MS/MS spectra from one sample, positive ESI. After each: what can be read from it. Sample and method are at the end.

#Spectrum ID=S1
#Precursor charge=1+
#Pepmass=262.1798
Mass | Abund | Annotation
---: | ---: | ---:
57.070 | 6 | C4H9+
58.066 | 18 | C3H8N+
90.977 | 5 | 
118.087 | 4 | C5H12NO2+ (C11H12 lost)
124.087 | 11 | 
138.103 | 12 | 
144.982 | 6 | 
162.993 | 3 | 
181.003 | 3 | 
189.091 | 4 | C12H13O2+ (C4H11N lost)
204.019 | 2 | 
244.120 | 3 | 
245.153 | 2 | C16H21O2+ (NH3 lost)
262.180 | 100 | C16H24NO2+ precursor
$$$$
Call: Composition C16H24NO2+; not identified further. A better scan would help confirm this. RT 463 s.

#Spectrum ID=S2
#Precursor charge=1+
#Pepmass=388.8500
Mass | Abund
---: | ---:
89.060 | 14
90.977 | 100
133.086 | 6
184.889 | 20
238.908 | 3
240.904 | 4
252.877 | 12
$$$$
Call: Likely inorganic or metal-containing ion. A better scan would help confirm this. RT 463 s.

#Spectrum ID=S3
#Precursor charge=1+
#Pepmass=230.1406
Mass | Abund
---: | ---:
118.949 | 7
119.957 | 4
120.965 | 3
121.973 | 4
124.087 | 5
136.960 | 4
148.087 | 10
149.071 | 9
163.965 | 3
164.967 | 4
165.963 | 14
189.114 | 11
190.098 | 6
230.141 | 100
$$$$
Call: Best ion formula, uncertain: C12H16N5+. RT 463 s.

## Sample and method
Organism: Homo sapiens
Instrument: Q Exactive
Sample: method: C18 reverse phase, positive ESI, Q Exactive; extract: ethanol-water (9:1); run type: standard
